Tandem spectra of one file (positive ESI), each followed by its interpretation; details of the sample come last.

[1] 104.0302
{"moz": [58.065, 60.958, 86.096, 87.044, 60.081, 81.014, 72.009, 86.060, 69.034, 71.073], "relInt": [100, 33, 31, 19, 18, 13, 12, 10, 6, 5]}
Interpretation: No confident match or formula. RT = 6.1 min

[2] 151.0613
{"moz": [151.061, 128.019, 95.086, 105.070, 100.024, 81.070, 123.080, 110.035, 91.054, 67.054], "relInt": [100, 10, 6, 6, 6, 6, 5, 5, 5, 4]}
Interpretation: Composition C6H7N4O+; not identified further. RT = 7.2 min

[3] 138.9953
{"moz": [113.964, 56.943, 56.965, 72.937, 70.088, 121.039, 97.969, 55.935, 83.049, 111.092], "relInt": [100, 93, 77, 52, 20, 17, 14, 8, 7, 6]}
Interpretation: Likely inorganic or metal-containing ion. Confidence 0.80. RT = 6.0 min

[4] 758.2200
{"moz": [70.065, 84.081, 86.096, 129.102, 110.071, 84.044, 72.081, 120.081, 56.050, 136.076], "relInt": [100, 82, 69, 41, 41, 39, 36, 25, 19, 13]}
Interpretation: Small ions: 136.076 C8H10NO+, 129.102 C6H13N2O+, 120.081 C8H10N+, 110.071 C5H8N3+, 86.096 C5H12N+, 84.081 C5H10N+, 84.044 C4H6NO+, 72.081 C4H10N+, 70.065 C4H8N+, 56.050 C3H6N+. RT = 6.1 min

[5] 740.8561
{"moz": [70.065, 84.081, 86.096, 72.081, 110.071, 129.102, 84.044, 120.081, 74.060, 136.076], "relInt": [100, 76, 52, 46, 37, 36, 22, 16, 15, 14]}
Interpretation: Small ions: 136.076 C8H10NO+, 129.102 C6H13N2O+, 120.081 C8H10N+, 110.071 C5H8N3+, 86.096 C5H12N+, 84.081 C5H10N+, 84.044 C4H6NO+, 74.060 C3H8NO+, 72.081 C4H10N+, 70.065 C4H8N+. RT = 6.2 min

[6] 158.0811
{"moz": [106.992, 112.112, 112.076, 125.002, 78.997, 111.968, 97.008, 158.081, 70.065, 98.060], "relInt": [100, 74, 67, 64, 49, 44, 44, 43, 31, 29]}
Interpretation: Composition C7H12NO3+; not identified further. Much of the strong signal is not assigned to this ion. RT = 6.8 min

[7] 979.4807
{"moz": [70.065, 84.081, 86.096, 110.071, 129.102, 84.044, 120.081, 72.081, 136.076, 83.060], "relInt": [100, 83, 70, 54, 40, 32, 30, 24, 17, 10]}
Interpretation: Small ions: 136.076 C8H10NO+, 129.102 C6H13N2O+, 120.081 C8H10N+, 110.071 C5H8N3+, 86.096 C5H12N+, 84.081 C5H10N+, 84.044 C4H6NO+, 83.060 C4H7N2+, 72.081 C4H10N+, 70.065 C4H8N+. RT = 6.2 min

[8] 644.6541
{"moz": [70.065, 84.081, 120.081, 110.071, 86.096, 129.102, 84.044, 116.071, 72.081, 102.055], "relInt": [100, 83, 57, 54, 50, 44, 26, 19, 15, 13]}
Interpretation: Small ions: 129.102 C6H13N2O+, 120.081 C8H10N+, 116.071 C5H10NO2+, 110.071 C5H8N3+, 102.055 C4H8NO2+, 86.096 C5H12N+, 84.081 C5H10N+, 84.044 C4H6NO+, 72.081 C4H10N+, 70.065 C4H8N+. RT = 6.1 min

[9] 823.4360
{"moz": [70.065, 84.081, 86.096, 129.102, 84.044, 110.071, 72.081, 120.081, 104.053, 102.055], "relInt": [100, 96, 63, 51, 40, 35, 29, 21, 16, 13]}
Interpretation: Ion formula probably C41H59N8O10+. This spectrum alone may not be enough to confirm it. Confidence 0.55. RT = 6.2 min.
Peak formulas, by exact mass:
  70.065 C4H8N+
  72.081 C4H10N+
  84.044 C4H6NO+
  84.081 C5H10N+
  86.096 C5H12N+
  102.055 C4H8NO2+
  110.071 C5H8N3+
  120.081 C8H10N+
  129.102 C6H13N2O+

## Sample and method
Instrument: Q Exactive
Sample metadata: run type: blank; method: C8 reverse phase, positive mode, Q Exactive ddMS2
Dataset: Mice GIMap Small-Intestine Positive
